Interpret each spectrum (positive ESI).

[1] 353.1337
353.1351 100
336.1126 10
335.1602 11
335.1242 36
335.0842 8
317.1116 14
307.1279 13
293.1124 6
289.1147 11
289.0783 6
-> Tentative composition C16H21N2O7+. Observed at 1.5 min.
Peak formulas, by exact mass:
289.1147 C12H19NO7+•
293.1124 C14H17N2O5+ (C2H4O2 lost)
307.1279 C15H19N2O5+ (CH2O2 lost)
335.1242 C16H19N2O6+ (H2O lost)
353.1351 C16H21N2O7+ precursor

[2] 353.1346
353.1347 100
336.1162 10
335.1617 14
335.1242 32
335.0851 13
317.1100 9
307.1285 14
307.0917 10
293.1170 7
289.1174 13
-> Tentative composition C16H21N2O7+. Observed at 1.4 min.
Peak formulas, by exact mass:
289.1174 C15H17N2O4+ (CH2O2 + H2O lost)
307.0917 C14H15N2O6+ (C2H6O lost)
307.1285 C15H19N2O5+ (CH2O2 lost)
335.1242 C16H19N2O6+ (H2O lost)
353.1347 C16H21N2O7+ precursor

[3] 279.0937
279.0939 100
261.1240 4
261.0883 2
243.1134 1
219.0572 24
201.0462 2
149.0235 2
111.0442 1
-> Tentative composition C18H16OP+. Observed at 1.4 min.

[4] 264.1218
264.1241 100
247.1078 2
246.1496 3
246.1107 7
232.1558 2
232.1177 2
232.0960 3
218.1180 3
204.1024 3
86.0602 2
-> Tentative composition C14H18NO4+. A better scan would help confirm this. Observed at 1.4 min.
Peak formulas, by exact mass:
86.0602 C4H8NO+
204.1024 C12H14NO2+ (C2H4O2 lost)
218.1180 C13H16NO2+ (CH2O2 lost)
232.0960 C13H14NO3+ (CH4O lost)
264.1241 C14H18NO4+ precursor

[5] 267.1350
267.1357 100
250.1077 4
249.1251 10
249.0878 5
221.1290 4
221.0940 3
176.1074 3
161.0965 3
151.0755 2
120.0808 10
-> Mass differences fit NH3 to 250.1077, H2O to 249.1251, CH2O2 to 221.1290, C2H6O to 221.0940. Fragments with one fitting formula: 120.0808 C8H10N+. Observed at 1.3 min.

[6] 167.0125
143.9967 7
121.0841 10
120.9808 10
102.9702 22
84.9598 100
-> Reads as inorganic or metal-containing ion. Observed at 1.4 min.

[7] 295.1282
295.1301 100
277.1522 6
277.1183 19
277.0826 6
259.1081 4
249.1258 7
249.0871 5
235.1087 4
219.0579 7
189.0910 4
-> Tentative composition C14H19N2O5+. Observed at 1.5 min.
Peak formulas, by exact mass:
189.0910 C12H13O2+
235.1087 C12H15N2O3+ (C2H4O2 lost)
249.0871 C12H13N2O4+ (C2H6O lost)
259.1081 C14H15N2O3+ (2 H2O lost)
277.1183 C14H17N2O4+ (H2O lost)
295.1301 C14H19N2O5+ precursor

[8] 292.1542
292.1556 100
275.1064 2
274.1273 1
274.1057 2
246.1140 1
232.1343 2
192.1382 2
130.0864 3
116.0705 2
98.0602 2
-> Likely formula C16H21NO4 ([M+H]+, ion C16H22NO4+). Observed at 1.3 min.
Peak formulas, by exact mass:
98.0602 C5H8NO+
116.0705 C5H10NO2+
130.0864 C6H12NO2+
192.1382 C12H18NO+
232.1343 C14H18NO2+ (C2H4O2 lost)
292.1556 C16H22NO4+ precursor

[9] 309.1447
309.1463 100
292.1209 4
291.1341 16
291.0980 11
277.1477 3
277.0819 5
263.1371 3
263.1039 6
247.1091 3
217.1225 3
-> Tentative composition C15H21N2O5+. Observed at 1.3 min.
Peak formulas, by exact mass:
217.1225 C14H17O2+ (CH4N2O3 lost)
247.1091 C13H15N2O3+ (C2H6O2 lost)
263.1039 C13H15N2O4+ (C2H6O lost)
291.1341 C15H19N2O4+ (H2O lost)
309.1463 C15H21N2O5+ precursor

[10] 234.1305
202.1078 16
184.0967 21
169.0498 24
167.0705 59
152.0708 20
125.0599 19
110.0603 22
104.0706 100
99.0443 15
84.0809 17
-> Fragments with one fitting formula: 84.0809 C5H10N+. Observed at 1.3 min.

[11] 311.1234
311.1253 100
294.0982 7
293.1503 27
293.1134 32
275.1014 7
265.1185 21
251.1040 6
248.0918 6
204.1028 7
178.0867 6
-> Likely formula C14H18N2O6 ([M+H]+, ion C14H19N2O6+). Observed at 1.5 min.
Peak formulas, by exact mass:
178.0867 C10H12NO2+
204.1028 C12H14NO2+
248.0918 C13H14NO4+ (CH5NO2 lost)
251.1040 C12H15N2O4+ (C2H4O2 lost)
265.1185 C13H17N2O4+ (CH2O2 lost)
293.1134 C14H17N2O5+ (H2O lost)
294.0982 C14H16NO6+ (NH3 lost)
311.1253 C14H19N2O6+ precursor

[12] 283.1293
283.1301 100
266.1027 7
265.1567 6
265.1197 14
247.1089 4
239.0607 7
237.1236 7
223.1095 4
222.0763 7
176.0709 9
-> The ion is C13H19N2O5+. A better scan would help confirm this. Observed at 1.4 min.
Peak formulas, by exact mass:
176.0709 C10H10NO2+
222.0763 C11H12NO4+ (C2H7NO lost)
237.1236 C12H17N2O3+ (CH2O2 lost)
247.1089 C13H15N2O3+ (2 H2O lost)
265.1197 C13H17N2O4+ (H2O lost)
266.1027 C13H16NO5+ (NH3 lost)
283.1301 C13H19N2O5+ precursor

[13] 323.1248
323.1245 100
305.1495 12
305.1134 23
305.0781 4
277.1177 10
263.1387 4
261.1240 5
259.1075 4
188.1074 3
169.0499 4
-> The ion is C15H19N2O6+. A better scan would help confirm this. Observed at 1.4 min.
Peak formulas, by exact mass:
169.0499 C8H9O4+
188.1074 C12H14NO+
259.1075 C14H15N2O3+ (CH2O2 + H2O lost)
261.1240 C14H17N2O3+ (CH2O3 lost)
277.1177 C14H17N2O4+ (CH2O2 lost)
305.1134 C15H17N2O5+ (H2O lost)
323.1245 C15H19N2O6+ precursor

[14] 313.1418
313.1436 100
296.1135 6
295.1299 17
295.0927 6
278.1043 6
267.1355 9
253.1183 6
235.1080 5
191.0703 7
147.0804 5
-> Mass differences fit H2O + NH3 to 278.1043, CH2O2 to 267.1355. Observed at 1.4 min.

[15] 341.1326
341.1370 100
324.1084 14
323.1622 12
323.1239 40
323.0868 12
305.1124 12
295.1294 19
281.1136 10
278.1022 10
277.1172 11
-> Mass differences fit 2 H2O to 305.1124, CH2O2 + H2O to 277.1172. Observed at 1.4 min.

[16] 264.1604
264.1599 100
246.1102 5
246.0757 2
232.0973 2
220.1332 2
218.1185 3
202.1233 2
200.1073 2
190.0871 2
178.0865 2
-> Tentative composition C15H22NO3+. A better scan would help confirm this. Observed at 1.3 min.
Peak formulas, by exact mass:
178.0865 C10H12NO2+ (C5H10O lost)
190.0871 C11H12NO2+ (C4H10O lost)
200.1073 C13H14NO+ (C2H8O2 lost)
202.1233 C13H16NO+ (C2H6O2 lost)
218.1185 C13H16NO2+ (C2H6O lost)
220.1332 C13H18NO2+ (C2H4O lost)
264.1599 C15H22NO3+ precursor

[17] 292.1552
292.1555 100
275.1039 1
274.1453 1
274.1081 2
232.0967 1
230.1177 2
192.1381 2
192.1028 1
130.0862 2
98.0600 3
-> The ion is C16H22NO4+. A better scan would help confirm this. Observed at 1.4 min.
Peak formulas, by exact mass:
98.0600 C5H8NO+
130.0862 C6H12NO2+
192.1028 C11H14NO2+
192.1381 C12H18NO+
230.1177 C14H16NO2+ (C2H6O2 lost)
232.0967 C13H14NO3+ (C3H8O lost)
274.1453 C16H20NO3+ (H2O lost)
292.1555 C16H22NO4+ precursor

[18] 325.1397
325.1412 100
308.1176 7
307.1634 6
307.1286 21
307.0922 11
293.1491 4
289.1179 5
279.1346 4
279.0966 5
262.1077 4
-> Likely formula C15H20N2O6 ([M+H]+, ion C15H21N2O6+). Observed at 1.4 min.
Peak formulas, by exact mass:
262.1077 C14H16NO4+ (CH5NO2 lost)
279.0966 C13H15N2O5+ (C2H6O lost)
279.1346 C14H19N2O4+ (CH2O2 lost)
289.1179 C15H17N2O4+ (2 H2O lost)
307.1286 C15H19N2O5+ (H2O lost)
325.1412 C15H21N2O6+ precursor

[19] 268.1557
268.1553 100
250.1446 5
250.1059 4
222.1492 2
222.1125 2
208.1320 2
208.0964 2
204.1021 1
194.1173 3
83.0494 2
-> Tentative composition C14H22NO4+. A better scan would help confirm this. Observed at 1.5 min.
Peak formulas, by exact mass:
83.0494 C5H7O+
194.1173 C11H16NO2+ (C3H6O2 lost)
204.1021 C12H14NO2+ (C2H8O2 lost)
208.0964 C11H14NO3+ (C3H8O lost)
222.1125 C12H16NO3+ (C2H6O lost)
222.1492 C13H20NO2+ (CH2O2 lost)
250.1446 C14H20NO3+ (H2O lost)
268.1553 C14H22NO4+ precursor
Ranked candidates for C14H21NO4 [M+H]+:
3,5-diethoxycarbonyl-1,4-dihydrocollidine, CCOC(=O)C1=C(C)NC(C)=C(C(=O)OCC)C1C (0.28)
something else (0.72)

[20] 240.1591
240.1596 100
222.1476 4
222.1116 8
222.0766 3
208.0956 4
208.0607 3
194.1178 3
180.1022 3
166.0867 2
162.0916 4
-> Tentative composition C13H22NO3+. Observed at 1.5 min.

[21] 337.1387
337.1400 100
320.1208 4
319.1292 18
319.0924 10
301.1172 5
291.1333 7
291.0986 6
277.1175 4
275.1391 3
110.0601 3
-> Tentative composition C16H21N2O6+. Observed at 1.5 min.
Peak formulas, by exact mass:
110.0601 C6H8NO+
275.1391 C15H19N2O3+ (CH2O3 lost)
277.1175 C14H17N2O4+ (C2H4O2 lost)
291.0986 C14H15N2O5+ (C2H6O lost)
291.1333 C15H19N2O4+ (CH2O2 lost)
301.1172 C16H17N2O4+ (2 H2O lost)
319.1292 C16H19N2O5+ (H2O lost)
337.1400 C16H21N2O6+ precursor

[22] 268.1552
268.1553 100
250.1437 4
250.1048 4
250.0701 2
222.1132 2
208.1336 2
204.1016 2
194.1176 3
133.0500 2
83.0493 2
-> Mass differences fit H2O to 250.1437, C2H6O to 222.1132, C2H4O2 to 208.1336. Fragments with one fitting formula: 83.0493 C5H7O+. Observed at 1.4 min.

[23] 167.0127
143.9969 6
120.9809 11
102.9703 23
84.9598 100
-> Reads as inorganic or metal-containing ion. Observed at 1.3 min.

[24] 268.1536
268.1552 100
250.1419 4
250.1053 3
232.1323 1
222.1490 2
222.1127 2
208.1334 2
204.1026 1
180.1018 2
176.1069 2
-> Mass differences fit 2 H2O to 232.1323, CH2O2 to 222.1490, C2H6O to 222.1127, C2H4O2 to 208.1334. Observed at 1.3 min.

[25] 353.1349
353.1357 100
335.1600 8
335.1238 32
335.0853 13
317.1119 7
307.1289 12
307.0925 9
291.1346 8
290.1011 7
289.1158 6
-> Tentative composition C16H21N2O7+. A better scan would help confirm this. Observed at 1.3 min.
Peak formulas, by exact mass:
289.1158 C12H19NO7+•
290.1011 C15H16NO5+ (CH5NO2 lost)
291.1346 C15H19N2O4+ (CH2O3 lost)
307.0925 C14H15N2O6+ (C2H6O lost)
307.1289 C15H19N2O5+ (CH2O2 lost)
317.1119 C16H17N2O5+ (2 H2O lost)
335.1238 C16H19N2O6+ (H2O lost)
353.1357 C16H21N2O7+ precursor

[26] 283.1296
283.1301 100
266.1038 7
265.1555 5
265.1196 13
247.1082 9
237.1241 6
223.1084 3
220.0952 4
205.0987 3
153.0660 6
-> Tentative composition C13H19N2O5+. Observed at 1.3 min.
Peak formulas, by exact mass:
153.0660 C7H9N2O2+
223.1084 C11H15N2O3+ (C2H4O2 lost)
237.1241 C12H17N2O3+ (CH2O2 lost)
247.1082 C13H15N2O3+ (2 H2O lost)
265.1196 C13H17N2O4+ (H2O lost)
283.1301 C13H19N2O5+ precursor

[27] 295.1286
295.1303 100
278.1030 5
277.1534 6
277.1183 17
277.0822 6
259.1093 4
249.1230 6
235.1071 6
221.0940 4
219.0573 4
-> Likely formula C14H18N2O5 ([M+H]+, ion C14H19N2O5+). Observed at 1.4 min.
Peak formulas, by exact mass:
235.1071 C12H15N2O3+ (C2H4O2 lost)
249.1230 C13H17N2O3+ (CH2O2 lost)
277.1183 C14H17N2O4+ (H2O lost)
278.1030 C14H16NO5+ (NH3 lost)
295.1303 C14H19N2O5+ precursor

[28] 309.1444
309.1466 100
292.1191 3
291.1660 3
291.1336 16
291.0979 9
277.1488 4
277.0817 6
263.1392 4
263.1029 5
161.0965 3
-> Tentative composition C15H21N2O5+. Observed at 1.2 min.
Peak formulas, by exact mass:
161.0965 C11H13O+
263.1029 C13H15N2O4+ (C2H6O lost)
263.1392 C14H19N2O3+ (CH2O2 lost)
291.1336 C15H19N2O4+ (H2O lost)
292.1191 C15H18NO5+ (NH3 lost)
309.1466 C15H21N2O5+ precursor

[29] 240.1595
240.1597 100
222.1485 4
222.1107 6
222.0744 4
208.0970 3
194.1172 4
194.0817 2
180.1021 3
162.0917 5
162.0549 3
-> The ion is C13H22NO3+. Observed at 1.4 min.
Peak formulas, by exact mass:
162.0917 C10H12NO+ (C3H10O2 lost)
180.1021 C10H14NO2+ (C3H8O lost)
194.1172 C11H16NO2+ (C2H6O lost)
222.1485 C13H20NO2+ (H2O lost)
240.1597 C13H22NO3+ precursor

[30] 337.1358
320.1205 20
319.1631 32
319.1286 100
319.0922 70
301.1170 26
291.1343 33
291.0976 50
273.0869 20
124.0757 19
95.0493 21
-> Fragments with one fitting formula: 124.0757 C7H10NO+, 95.0493 C6H7O+. Observed at 1.4 min.

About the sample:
Source given for the study: environmental samples
Acquired on: Q Exactive
Sample: method: C18 reverse phase, Q Exactive, positive ESI; setting: Station M; extract: solid phase extraction (PPL), methanol; material: dissolved organic matter from seawater (PPL extract)
Data set: Lab ETNP 2017 and 2018
